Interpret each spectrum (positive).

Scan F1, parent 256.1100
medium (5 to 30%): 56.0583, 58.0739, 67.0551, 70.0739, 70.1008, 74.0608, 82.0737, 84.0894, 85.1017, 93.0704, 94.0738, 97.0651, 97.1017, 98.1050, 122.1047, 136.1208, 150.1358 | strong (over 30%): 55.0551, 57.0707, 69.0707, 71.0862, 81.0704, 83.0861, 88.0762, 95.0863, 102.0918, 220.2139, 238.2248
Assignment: C13H19ClNO2+; most likely C13H18ClNO2 as [M+H]+. No structure assigned. A better scan would help confirm this. Estimated probability 0.76. Retention time: 7.8 min.
Peak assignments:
m/z 55.0551 C4H7+
m/z 57.0707 C4H9+
m/z 67.0551 C5H7+
m/z 69.0707 C5H9+
m/z 71.0862 C5H11+
m/z 74.0608 C3H8NO+
m/z 81.0704 C6H9+
m/z 83.0861 C6H11+
m/z 85.1017 C6H13+
m/z 88.0762 C4H10NO+
m/z 93.0704 C7H9+
m/z 95.0863 C7H11+
m/z 97.0651 C6H9O+
m/z 97.1017 C7H13+
m/z 102.0918 C5H12NO+

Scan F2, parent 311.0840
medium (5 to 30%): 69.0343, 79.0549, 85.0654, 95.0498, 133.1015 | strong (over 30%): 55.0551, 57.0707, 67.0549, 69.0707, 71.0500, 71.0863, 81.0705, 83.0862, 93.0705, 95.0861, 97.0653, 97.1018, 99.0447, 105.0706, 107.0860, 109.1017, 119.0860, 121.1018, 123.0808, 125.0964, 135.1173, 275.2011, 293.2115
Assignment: By mass alone: 119.0860 C9H11+, 109.1017 C8H13+, 107.0860 C8H11+, 105.0706 C8H9+, 99.0447 C5H7O2+, 97.1018 C7H13+, 97.0653 C6H9O+, 95.0861 C7H11+, 95.0498 C6H7O+, 93.0705 C7H9+, 85.0654 C5H9O+, 83.0862 C6H11+, 81.0705 C6H9+, 79.0549 C6H7+, 71.0863 C5H11+, 71.0500 C4H7O+, 69.0707 C5H9+, 69.0343 C4H5O+, 67.0549 C5H7+, 57.0707 C4H9+, 55.0551 C4H7+. Tentative formulas, best first: C19H16ClO2+ 0.42; C18H16O3P+ 0.42. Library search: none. Retention time: 7.8 min.

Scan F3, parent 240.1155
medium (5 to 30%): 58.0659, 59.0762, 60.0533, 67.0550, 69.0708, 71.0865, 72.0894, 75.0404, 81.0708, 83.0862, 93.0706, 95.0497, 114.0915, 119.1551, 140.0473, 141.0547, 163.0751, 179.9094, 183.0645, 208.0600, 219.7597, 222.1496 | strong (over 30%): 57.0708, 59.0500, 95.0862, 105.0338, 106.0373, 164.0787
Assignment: Ion formula probably C13H19ClNO+. Estimated probability 0.65. Retention time: 7.9 min.
Peak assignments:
m/z 57.0708 C4H9+
m/z 58.0659 C3H8N+
m/z 59.0500 C3H7O+
m/z 67.0550 C5H7+
m/z 69.0708 C5H9+
m/z 71.0865 C5H11+
m/z 81.0708 C6H9+
m/z 83.0862 C6H11+
m/z 93.0706 C7H9+
m/z 95.0497 C6H7O+
m/z 95.0862 C7H11+
m/z 105.0338 C7H5O+
m/z 114.0915 C6H12NO+
Candidates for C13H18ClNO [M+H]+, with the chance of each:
N-(6-chlorohexyl)benzamide, O=C(NCCCCCCCl)c1ccccc1: 31%
not listed: 69%

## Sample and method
Source given for the study: chemicals
Mass spectrometer: Q Exactive Plus
Dose: 0.1 uM
Setting: Bench surface
Time: 10080 min
Material: carnitine
Data set: Swabbing Project Massive Documents data
MassIVE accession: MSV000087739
